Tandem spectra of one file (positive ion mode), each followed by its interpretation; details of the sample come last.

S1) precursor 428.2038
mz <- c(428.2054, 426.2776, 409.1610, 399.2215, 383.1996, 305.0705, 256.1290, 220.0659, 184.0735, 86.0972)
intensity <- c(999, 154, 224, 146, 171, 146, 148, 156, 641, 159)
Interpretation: Ion formula probably C17H35NO9P+. This scan alone may not settle the call. Retention time: 161 s.

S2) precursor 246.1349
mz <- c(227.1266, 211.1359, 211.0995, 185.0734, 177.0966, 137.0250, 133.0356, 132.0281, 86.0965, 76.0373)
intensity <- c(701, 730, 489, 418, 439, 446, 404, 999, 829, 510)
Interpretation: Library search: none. No formula scored well. Small ions: 86.0965 C5H12N+. Retention time: 136 s.

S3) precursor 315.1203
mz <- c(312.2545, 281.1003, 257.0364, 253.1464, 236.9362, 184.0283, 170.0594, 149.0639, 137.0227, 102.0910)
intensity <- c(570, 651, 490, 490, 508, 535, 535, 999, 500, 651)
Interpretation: Ion formula probably C18H19O5+. This scan alone may not settle the call. Much of the strong signal is not assigned to this ion. Retention time: 132 s.

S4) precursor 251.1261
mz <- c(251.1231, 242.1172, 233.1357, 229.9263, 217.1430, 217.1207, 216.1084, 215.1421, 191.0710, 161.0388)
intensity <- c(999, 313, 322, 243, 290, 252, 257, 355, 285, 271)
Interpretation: Ion formula probably C12H20NaO4+. This scan alone may not settle the call. Much of the strong signal is not assigned to this ion. Retention time: 142 s.

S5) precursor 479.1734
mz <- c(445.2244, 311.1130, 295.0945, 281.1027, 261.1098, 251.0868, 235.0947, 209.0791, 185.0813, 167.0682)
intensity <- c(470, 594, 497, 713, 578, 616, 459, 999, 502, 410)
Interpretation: Tentatively Kelampayoside A, COc1cc(OC2OC(COC3OCC(O)(CO)C3O)C(O)C(O)C2O)cc(OC)c1OC or a related isomer (C20H30O13, [M+H]+). Retention time: 140 s.

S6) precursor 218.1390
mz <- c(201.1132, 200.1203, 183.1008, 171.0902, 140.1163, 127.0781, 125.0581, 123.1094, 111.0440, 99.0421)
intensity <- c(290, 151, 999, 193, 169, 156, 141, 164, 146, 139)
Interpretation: The ion is C10H20NO4+. Retention time: 130 s.

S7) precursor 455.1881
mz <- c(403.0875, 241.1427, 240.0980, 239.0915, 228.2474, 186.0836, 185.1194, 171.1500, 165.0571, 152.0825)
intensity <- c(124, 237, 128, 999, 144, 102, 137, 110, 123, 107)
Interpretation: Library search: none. No formula scored well. Small ions: 171.1500 C9H19N2O+. Retention time: 144 s.

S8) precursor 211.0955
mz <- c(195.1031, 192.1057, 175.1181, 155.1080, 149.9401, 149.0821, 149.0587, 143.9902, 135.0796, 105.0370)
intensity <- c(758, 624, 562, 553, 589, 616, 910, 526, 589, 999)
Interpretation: Ion formula probably C11H15O4+. This scan alone may not settle the call. Much of the strong signal is not assigned to this ion. Retention time: 153 s.

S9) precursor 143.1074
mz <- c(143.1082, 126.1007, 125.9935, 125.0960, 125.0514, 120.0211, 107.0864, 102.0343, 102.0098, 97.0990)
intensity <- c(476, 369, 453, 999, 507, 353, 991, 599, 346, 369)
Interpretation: Ion formula probably C8H15O2+. Retention time: 161 s.

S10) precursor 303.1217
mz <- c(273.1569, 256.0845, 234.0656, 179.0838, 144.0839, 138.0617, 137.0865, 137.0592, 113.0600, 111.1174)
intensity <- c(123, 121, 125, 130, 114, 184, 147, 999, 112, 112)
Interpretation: Ion formula probably C17H19O5+. This scan alone may not settle the call. Retention time: 139 s.

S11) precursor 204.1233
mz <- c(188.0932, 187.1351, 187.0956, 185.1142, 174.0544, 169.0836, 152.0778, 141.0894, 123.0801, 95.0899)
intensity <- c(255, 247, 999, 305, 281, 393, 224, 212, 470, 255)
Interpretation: The ion is C9H18NO4+. Retention time: 154 s.

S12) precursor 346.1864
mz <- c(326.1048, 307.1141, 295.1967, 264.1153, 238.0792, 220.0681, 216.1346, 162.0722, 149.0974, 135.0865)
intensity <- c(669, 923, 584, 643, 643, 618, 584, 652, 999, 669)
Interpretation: Ion formula probably C16H28NO7+. Much of the strong signal is not assigned to this ion. Retention time: 159 s.

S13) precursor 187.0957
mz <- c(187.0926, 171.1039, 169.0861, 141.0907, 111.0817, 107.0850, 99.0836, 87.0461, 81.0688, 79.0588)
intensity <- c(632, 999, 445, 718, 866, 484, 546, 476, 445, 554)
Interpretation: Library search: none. No formula scored well. Losses from the precursor: H2O to 169.0861, CH2O2 to 141.0907. Small ions: 107.0850 C8H11+. Retention time: 149 s.

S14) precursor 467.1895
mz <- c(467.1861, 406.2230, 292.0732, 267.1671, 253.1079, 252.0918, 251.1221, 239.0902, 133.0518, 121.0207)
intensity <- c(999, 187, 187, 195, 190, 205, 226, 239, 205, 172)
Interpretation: Ion formula probably C21H32NaO10+. This ion alone may not settle the call. Much of the strong signal is not assigned to this ion. Retention time: 156 s.

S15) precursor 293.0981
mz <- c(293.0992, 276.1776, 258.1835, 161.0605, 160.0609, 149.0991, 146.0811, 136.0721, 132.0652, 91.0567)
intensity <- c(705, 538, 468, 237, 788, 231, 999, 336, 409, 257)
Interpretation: [M+H]+ of C10H16N2O8; best candidate, uncertain: EDTA, O=C(O)CN(CCN(CC(=O)O)CC(=O)O)CC(=O)O. Retention time: 130 s.

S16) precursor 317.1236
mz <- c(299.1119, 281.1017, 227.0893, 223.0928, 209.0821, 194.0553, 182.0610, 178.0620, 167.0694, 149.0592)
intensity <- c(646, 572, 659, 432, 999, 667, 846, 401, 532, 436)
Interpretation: Ion formula probably C14H21O8+. This scan alone may not settle the call. Much of the strong signal is not assigned to this ion. Retention time: 142 s.

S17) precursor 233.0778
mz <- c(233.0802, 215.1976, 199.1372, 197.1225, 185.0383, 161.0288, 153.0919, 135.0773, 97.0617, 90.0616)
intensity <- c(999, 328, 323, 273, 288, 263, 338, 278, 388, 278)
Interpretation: Ion formula probably C11H14NaO4+. This ion alone may not settle the call. Much of the strong signal is not assigned to this ion. Retention time: 131 s.

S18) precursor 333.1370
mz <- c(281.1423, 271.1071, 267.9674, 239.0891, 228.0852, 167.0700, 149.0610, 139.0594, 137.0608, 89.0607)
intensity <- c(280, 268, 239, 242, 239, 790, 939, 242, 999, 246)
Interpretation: Possibly a dimer of the ion at 167.0700. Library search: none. No formula scored well. Small ions: 137.0608 C8H9O2+, 89.0607 C4H9O2+. Retention time: 142 s.

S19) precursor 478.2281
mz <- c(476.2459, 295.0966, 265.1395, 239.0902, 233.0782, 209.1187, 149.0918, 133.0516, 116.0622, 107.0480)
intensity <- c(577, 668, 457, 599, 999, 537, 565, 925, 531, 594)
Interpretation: Ion formula probably C21H36NO11+. Retention time: 160 s.

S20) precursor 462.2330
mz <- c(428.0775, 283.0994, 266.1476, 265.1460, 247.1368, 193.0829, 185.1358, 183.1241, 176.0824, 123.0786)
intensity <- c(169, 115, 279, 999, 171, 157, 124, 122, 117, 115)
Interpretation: Ion formula probably C21H36NO10+. Retention time: 155 s.

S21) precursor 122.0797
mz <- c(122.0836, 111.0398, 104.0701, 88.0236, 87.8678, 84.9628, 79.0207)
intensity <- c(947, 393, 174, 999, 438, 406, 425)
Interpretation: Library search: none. No formula scored well. Losses from the precursor: H2O to 104.0701. Small ions: 104.0701 C4H10NO2+. Retention time: 133 s.

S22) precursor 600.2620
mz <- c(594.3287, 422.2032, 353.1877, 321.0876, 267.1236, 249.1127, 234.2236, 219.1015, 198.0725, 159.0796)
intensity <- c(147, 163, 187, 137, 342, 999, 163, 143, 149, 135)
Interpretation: Tentatively Lyoniresinol 9'-glucoside, COc1cc(C2c3c(cc(OC)c(O)c3OC)CC(CO)C2COC2OC(CO)C(O)C(O)C2O)cc(OC)c1O or a related isomer (C28H38O13, [M+NH4]+). Estimated probability 0.52. Retention time: 164 s.
Chance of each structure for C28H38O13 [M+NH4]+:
0.32 Lyoniresinol 9'-glucoside, COc1cc(C2c3c(cc(OC)c(O)c3OC)CC(CO)C2COC2OC(CO)C(O)C(O)C2O)cc(OC)c1O
0.03 5,5'-Dimethoxylariciresinol 4-O-glucoside, COc1cc(CC2COC(c3cc(OC)c(OC4OC(CO)C(O)C(O)C4O)c(OC)c3)C2CO)cc(OC)c1O
0.65 none of these
Peak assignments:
159.0796 = C11H11O+
219.1015 = C13H15O3+
249.1127 = C14H17O4+
267.1236 = C14H19O5+
422.2032 = C18H32NO10+

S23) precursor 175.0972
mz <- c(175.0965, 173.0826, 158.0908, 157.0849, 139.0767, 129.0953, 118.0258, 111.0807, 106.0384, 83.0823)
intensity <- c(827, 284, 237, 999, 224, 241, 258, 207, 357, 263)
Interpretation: C8H15O4+; most likely C8H14O4 as [M+H]+. No structure assigned. Retention time: 163 s.

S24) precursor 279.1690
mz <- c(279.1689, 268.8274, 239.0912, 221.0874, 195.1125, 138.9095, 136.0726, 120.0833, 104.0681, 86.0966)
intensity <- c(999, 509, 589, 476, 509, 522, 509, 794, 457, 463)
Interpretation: Ion formula probably C15H23N2O3+. This scan alone may not settle the call. Much of the strong signal is not assigned to this ion. Retention time: 162 s.

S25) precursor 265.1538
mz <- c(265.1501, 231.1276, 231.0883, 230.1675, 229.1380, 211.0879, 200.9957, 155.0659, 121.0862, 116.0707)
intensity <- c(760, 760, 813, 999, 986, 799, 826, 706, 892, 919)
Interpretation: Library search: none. No formula scored well. Small ions: 121.0862 C5H13O3+, 116.0707 C5H10NO2+. Retention time: 136 s.

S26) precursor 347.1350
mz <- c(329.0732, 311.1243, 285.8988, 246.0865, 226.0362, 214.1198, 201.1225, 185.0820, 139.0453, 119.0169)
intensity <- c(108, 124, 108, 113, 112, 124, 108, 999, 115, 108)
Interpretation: C15H23O9+; most likely C15H22O9 as [M+H]+. No structure assigned. This scan alone may not settle the call. Estimated probability 0.81. Retention time: 136 s.
Peak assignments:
185.0820 = C9H13O4+
246.0865 = C14H14O4+•

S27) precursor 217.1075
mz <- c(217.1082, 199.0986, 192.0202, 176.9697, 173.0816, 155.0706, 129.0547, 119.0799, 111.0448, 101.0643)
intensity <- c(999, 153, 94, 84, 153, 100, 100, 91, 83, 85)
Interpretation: Tentatively Lactone G (AA-DEG), O=C1CCCCC(=O)OCCOCCO1 or a related isomer (C10H16O5, [M+H]+). Retention time: 140 s.

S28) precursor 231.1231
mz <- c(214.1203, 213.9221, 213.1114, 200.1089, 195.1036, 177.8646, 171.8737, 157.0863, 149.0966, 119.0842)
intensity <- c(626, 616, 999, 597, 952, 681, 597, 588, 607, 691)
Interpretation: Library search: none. No formula scored well. Losses from the precursor: H2O to 213.1114. Retention time: 164 s.

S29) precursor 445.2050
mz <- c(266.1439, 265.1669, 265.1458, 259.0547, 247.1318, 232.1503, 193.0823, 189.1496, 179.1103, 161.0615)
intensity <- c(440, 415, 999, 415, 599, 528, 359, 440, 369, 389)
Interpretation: Ion formula probably C21H33O10+. This scan alone may not settle the call. Much of the strong signal is not assigned to this ion. Retention time: 147 s.

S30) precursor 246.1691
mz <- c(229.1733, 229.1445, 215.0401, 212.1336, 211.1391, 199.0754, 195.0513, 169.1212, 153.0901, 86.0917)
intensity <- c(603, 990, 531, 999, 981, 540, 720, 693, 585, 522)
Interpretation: Ion formula probably C12H24NO4+. Much of the strong signal is not assigned to this ion. Retention time: 146 s.

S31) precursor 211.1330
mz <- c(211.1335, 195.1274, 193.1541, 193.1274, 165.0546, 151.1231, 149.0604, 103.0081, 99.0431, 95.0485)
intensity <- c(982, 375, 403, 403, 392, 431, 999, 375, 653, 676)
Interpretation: C12H19O3+; most likely C12H18O3 as [M+H]+. No structure assigned. Much of the strong signal is not assigned to this ion. Retention time: 149 s.

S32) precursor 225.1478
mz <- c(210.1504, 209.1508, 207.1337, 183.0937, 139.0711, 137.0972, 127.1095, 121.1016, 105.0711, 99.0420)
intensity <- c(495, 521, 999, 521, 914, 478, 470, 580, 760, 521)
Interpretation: Ion formula probably C13H21O3+. Much of the strong signal is not assigned to this ion. Retention time: 153 s.

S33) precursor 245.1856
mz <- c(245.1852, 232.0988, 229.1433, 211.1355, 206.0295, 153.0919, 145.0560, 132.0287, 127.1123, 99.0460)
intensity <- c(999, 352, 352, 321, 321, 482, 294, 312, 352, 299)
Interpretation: Ion formula probably C12H25N2O3+. Much of the strong signal is not assigned to this ion. Retention time: 140 s.

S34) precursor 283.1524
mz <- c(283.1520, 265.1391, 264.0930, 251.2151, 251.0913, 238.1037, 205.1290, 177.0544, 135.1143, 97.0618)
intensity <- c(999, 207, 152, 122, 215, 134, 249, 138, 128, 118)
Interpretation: Ion formula probably C15H23O5+. This scan alone may not settle the call. Much of the strong signal is not assigned to this ion. Retention time: 156 s.

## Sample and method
Organism listed for the study: Homo sapiens
MS platform: maXis
Preparation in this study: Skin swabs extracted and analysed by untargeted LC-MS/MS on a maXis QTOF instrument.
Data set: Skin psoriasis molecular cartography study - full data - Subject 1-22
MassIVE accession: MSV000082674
